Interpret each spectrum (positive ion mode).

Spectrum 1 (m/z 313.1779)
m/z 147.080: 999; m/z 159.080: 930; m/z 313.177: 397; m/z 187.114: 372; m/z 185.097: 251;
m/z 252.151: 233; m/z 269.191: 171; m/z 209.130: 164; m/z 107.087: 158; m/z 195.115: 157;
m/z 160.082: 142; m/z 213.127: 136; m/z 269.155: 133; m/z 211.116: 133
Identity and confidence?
Best ion formula, uncertain: C20H25O3+. Confidence 0.52. Retention 316 s.
Assigned peaks: m/z 107.087 C8H11+; m/z 147.080 C10H11O+; m/z 159.080 C11H11O+; m/z 185.097 C13H13O+; m/z 195.115 C15H15+; m/z 209.130 C16H17+; m/z 213.127 C15H17O+; m/z 269.155 C18H21O2+ (loss of C2H4O); m/z 269.191 C19H25O+ (loss of CO2); m/z 313.177 C20H25O3+ (precursor)

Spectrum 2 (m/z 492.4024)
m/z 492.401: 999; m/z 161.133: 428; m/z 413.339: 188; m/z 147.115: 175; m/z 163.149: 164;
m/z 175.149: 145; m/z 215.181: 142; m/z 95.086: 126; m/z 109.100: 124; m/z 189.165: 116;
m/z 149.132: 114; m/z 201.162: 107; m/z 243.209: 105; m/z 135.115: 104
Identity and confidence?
Best ion formula, uncertain: C30H54NO4+. Confidence 0.52. Retention 312 s.
Assigned peaks: m/z 95.086 C7H11+; m/z 109.100 C8H13+; m/z 147.115 C11H15+; m/z 149.132 C11H17+; m/z 161.133 C12H17+; m/z 163.149 C12H19+; m/z 175.149 C13H19+; m/z 189.165 C14H21+; m/z 201.162 C15H21+; m/z 215.181 C16H23+; m/z 243.209 C18H27+; m/z 413.339 C28H45O2+ (loss of C2H9NO2); m/z 492.401 C30H54NO4+ (precursor)

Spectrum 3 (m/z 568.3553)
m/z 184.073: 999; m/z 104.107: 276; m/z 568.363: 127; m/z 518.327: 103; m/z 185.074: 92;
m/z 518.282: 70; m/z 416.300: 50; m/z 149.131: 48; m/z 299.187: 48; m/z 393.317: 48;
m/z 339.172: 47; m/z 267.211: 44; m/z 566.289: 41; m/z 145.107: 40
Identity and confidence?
Best ion formula, uncertain: C27H55NO9P+. A better scan would help confirm this. Confidence 0.64. Retention 310 s.
Assigned peaks: m/z 104.107 C5H14NO+; m/z 149.131 C11H17+; m/z 267.211 C20H27+; m/z 299.187 C16H27O5+; m/z 416.300 C22H42NO6+; m/z 568.363 C27H55NO9P+ (precursor)

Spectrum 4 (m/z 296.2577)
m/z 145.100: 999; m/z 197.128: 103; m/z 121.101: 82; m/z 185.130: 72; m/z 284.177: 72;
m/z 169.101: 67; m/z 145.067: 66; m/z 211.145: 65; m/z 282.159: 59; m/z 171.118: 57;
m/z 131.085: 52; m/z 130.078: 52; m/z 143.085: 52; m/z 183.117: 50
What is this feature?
Tentative formulas, best first: C18H34NO2+ 0.37. Retention 355 s.

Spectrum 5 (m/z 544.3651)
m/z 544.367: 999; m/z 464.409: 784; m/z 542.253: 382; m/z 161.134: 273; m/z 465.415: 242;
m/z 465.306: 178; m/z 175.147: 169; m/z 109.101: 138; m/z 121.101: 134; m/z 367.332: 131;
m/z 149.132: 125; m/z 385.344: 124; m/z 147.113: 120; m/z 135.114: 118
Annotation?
Precursor loses SO3 to 464.409. Retention 270 s.

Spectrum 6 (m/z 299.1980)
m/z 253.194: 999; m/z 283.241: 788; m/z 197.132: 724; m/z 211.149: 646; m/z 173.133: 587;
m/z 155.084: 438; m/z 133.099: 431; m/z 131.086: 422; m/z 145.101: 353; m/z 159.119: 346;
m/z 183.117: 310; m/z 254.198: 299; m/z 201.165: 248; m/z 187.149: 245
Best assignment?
Best ion formula, uncertain: C20H27O2+. Confidence 0.80. Retention 333 s.
Assigned peaks: m/z 131.086 C10H11+; m/z 145.101 C11H13+; m/z 155.084 C12H11+; m/z 173.133 C13H17+; m/z 183.117 C14H15+; m/z 187.149 C14H19+; m/z 197.132 C15H17+; m/z 201.165 C15H21+ (loss of C5H6O2); m/z 211.149 C16H19+ (loss of C4H8O2); m/z 253.194 C19H25+ (loss of CH2O2)
Chance of each structure for C20H28O3 [M+H-H2O]+: CC(C)c1ccc2c(c1)C(O)CC1C(C)(C(=O)O)CCCC21C (24%); something else (76%)

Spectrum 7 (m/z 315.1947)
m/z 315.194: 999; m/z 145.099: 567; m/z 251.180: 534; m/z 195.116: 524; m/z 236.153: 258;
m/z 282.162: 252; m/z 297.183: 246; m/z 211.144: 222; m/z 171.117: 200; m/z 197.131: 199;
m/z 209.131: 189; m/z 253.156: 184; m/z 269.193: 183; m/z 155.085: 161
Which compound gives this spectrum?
Composition C20H27O3+; not identified further. Confidence 0.98. Retention 267 s.
Assigned peaks: m/z 155.085 C12H11+; m/z 171.117 C13H15+; m/z 195.116 C15H15+; m/z 197.131 C15H17+; m/z 209.131 C16H17+; m/z 251.180 C19H23+ (loss of CH2O2 + H2O); m/z 253.156 C18H21O+ (loss of C2H6O2); m/z 297.183 C20H25O2+ (loss of H2O); m/z 315.194 C20H27O3+ (precursor)

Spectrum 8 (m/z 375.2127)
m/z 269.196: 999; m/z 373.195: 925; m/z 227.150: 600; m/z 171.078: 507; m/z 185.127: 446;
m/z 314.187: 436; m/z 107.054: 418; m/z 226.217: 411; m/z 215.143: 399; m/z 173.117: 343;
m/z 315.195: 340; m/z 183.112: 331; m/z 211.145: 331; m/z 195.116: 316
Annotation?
Tentative formulas, best first: C17H31N2O7+ 0.21. Precursor loses C2H4O2 to 315.195. Retention 331 s.

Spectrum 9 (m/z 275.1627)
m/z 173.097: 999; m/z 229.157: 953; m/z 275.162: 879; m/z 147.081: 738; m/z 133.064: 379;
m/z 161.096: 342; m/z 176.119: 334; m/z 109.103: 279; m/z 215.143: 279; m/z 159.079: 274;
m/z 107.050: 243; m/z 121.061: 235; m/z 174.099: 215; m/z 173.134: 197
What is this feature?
Best ion formula, uncertain: C17H23O3+. Confidence 0.80. Retention 278 s.
Assigned peaks: m/z 107.050 C7H7O+; m/z 109.103 C8H13+; m/z 133.064 C9H9O+; m/z 147.081 C10H11O+; m/z 159.079 C11H11O+; m/z 161.096 C11H13O+; m/z 173.097 C12H13O+; m/z 173.134 C13H17+; m/z 215.143 C15H19O+ (loss of C2H4O2); m/z 229.157 C16H21O+ (loss of CH2O2); m/z 275.162 C17H23O3+ (precursor)

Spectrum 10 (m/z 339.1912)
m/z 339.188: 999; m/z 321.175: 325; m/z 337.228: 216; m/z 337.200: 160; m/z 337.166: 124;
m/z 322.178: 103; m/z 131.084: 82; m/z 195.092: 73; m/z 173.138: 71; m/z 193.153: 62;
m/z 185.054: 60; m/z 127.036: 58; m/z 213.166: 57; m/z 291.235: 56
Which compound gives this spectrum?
Best ion formula, uncertain: C20H28NaO3+. A better scan would help confirm this. Retention 343 s.

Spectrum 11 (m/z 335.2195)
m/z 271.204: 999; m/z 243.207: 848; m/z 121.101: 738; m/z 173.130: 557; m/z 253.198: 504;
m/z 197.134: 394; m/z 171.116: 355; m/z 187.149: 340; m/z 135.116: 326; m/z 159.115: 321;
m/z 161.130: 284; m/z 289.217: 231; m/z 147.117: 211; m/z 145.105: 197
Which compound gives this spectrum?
C20H31O4+; most likely C20H30O4 as [M+H]+. No structure assigned. Confidence 0.88. Retention 308 s.
Assigned peaks: m/z 121.101 C9H13+; m/z 135.116 C10H15+; m/z 147.117 C11H15+; m/z 159.115 C12H15+; m/z 161.130 C12H17+; m/z 171.116 C13H15+; m/z 173.130 C13H17+; m/z 187.149 C14H19+; m/z 271.204 C19H27O+ (loss of CH2O2 + H2O); m/z 289.217 C19H29O2+ (loss of CH2O2)
Chance of each structure for C20H30O4 [M+H]+: C=CC1(C)CC(O)C2(CCC3C(C)(C(=O)O)CCCC3(C)C2=O)C1 (17%); CC1(C(=O)O)CCCC2(C)C3CCC4CC3(CCC12)CC4C(=O)O (10%); Agathic acid, C=C1CCC2C(C)(C(=O)O)CCCC2(C)C1CCC(C)=CC(=O)O (5%); CC12CCC3C4(C)CCCC(C)(C(=O)O)C4CCC3(C1)C(O)C2=O (4%); CC1C(=O)C23CCC4C(C)(C(=O)O)CCCC4(C)C2(O)CCC1C3 (4%); something else (60%)

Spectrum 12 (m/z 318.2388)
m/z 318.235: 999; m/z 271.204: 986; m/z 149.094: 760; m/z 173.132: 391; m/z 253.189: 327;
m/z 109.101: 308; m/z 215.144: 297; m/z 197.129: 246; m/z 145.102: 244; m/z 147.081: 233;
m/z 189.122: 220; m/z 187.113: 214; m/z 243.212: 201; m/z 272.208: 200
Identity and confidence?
Tentative formulas, best first: C15H32N3O4+ 0.16; C20H32NO2+ 0.14. Retention 361 s.

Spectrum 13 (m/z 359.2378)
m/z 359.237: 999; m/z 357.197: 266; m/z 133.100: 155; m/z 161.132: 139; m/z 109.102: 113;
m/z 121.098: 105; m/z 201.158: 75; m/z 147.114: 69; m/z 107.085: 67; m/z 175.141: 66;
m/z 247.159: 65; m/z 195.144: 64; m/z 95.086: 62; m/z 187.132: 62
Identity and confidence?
Best ion formula, uncertain: C17H36NaO6+. Another ion of the same compound would help confirm this. Retention 332 s.

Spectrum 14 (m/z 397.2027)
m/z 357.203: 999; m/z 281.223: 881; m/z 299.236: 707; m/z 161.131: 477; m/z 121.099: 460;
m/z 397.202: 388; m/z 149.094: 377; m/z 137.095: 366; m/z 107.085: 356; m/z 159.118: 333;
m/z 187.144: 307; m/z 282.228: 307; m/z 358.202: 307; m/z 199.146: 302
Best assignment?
Best ion formula, uncertain: C21H33O5S+. Confidence 0.66. Retention 307 s.
Assigned peaks: m/z 107.085 C8H11+; m/z 137.095 C9H13O+; m/z 149.094 C10H13O+; m/z 161.131 C12H17+; m/z 199.146 C15H19+; m/z 299.236 C21H31O+ (loss of H2O4S); m/z 397.202 C21H33O5S+ (precursor)
Chance of each structure for C21H32O5S [M+H]+: pregnenolone sulfate, CC(=O)C1CCC2C3CC=C4CC(OS(=O)(=O)O)CCC4(C)C3CCC12C (28%); something else (72%)

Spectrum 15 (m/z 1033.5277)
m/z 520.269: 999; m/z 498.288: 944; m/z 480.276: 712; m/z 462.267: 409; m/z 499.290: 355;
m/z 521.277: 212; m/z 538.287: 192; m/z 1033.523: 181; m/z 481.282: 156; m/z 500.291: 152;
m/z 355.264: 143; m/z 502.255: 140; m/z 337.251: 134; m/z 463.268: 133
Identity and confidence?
Best ion formula, uncertain: C50H81O22+. This spectrum alone may not be enough to confirm it. Confidence 0.54. Retention 269 s.
Assigned peaks: m/z 337.251 C24H33O+; m/z 355.264 C24H35O2+; m/z 1033.523 C50H81O22+ (precursor)

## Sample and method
Source given for the study: animalia
Acquired on: maXis
Preparation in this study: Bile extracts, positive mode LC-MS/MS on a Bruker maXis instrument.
Material: bile
Method: positive mode LC-MS/MS, maXis
Project: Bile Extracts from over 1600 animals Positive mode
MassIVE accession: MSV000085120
